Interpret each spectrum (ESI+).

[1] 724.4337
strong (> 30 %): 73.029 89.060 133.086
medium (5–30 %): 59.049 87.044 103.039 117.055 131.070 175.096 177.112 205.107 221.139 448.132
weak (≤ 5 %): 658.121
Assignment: C31H66NO17+; most likely C31H62O17 as [M+NH4]+. No structure assigned. Likely class: Carboxylic acids and derivatives. Estimated probability 0.81. RT = 247 s.
Annotated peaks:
59.049 C3H7O+
73.029 C3H5O2+
87.044 C4H7O2+
89.060 C4H9O2+
103.039 C4H7O3+
117.055 C5H9O3+
131.070 C6H11O3+
133.086 C6H13O3+
175.096 C8H15O4+
177.112 C8H17O4+
205.107 C9H17O5+
221.139 C10H21O5+
Candidates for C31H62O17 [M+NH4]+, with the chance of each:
O=C(O)CCOCCOCCOCCOCCOCCOCCOCCOCCOCCOCCOCCOCCOCCOCCO 0.15
O=COCCOCCOCCOCCOCCOCCOCCOCCOCCOCCOCCOCCOCCOCCOCCO (in silico) 0.10
COC(=O)COCCOCCOCCOCCOCCOCCOCCOCCOCCOCCOCCOCCOCCOCCO 0.08
something else 0.67

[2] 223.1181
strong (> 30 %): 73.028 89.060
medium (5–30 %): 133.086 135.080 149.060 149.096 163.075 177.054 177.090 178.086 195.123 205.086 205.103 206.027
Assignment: C9H19O6+; most likely C9H18O6 as [M+H]+. No structure assigned. This scan alone may not settle the call. Estimated probability 0.85. RT = 177 s.
Annotated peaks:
73.028 C3H5O2+
89.060 C4H9O2+
133.086 C6H13O3+ (C3H6O3 lost)
195.123 C8H19O5+ (CO lost)
Candidates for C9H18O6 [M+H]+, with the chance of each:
methyl 2-[2-[2-(2-hydroxyethoxy)ethoxy]ethoxy]acetate, COC(=O)COCCOCCOCCO 0.18
2-[2-(2-hydroxyethoxy)ethoxy]ethyl 2-methoxyacetate, COCC(=O)OCCOCCOCCO 0.10
something else 0.72

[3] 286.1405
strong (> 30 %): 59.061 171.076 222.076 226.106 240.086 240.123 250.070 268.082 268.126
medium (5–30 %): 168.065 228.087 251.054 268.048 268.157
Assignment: Low-mass fragments fit 59.061 C2H7N2+. Formula: undetermined. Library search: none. RT = 136 s

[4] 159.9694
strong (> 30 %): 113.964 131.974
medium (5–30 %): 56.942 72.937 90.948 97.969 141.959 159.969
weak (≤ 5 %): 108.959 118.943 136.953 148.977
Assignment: Likely inorganic or metal-containing ion. Estimated probability 0.80. RT = 45 s

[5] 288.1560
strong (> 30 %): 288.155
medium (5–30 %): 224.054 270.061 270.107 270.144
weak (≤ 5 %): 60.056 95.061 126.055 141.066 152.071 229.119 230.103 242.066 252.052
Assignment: Ion formula probably C12H22N3O5+. Estimated probability 0.52. RT = 66 s.
Annotated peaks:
95.061 C5H7N2+
126.055 C6H8NO2+
141.066 C6H9N2O2+
152.071 C8H10NO2+
229.119 C10H17N2O4+ (C2H5NO lost)
230.103 C10H16NO5+ (C2H6N2 lost)
270.144 C12H20N3O4+ (H2O lost)
288.155 C12H22N3O5+ (precursor)

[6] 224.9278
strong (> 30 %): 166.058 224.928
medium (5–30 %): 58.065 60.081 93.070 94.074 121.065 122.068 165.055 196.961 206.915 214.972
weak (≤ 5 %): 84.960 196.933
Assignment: Ion formula probably C7H4Cl3O2+. RT = 42 s

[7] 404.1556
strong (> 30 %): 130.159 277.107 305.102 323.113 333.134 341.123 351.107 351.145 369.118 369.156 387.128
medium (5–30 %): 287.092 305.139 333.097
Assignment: Likely metal adduct ion. Estimated probability 0.74. RT = 200 s

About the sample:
Study organism: Cyanobacteria
Acquired on: Q Exactive
Preparation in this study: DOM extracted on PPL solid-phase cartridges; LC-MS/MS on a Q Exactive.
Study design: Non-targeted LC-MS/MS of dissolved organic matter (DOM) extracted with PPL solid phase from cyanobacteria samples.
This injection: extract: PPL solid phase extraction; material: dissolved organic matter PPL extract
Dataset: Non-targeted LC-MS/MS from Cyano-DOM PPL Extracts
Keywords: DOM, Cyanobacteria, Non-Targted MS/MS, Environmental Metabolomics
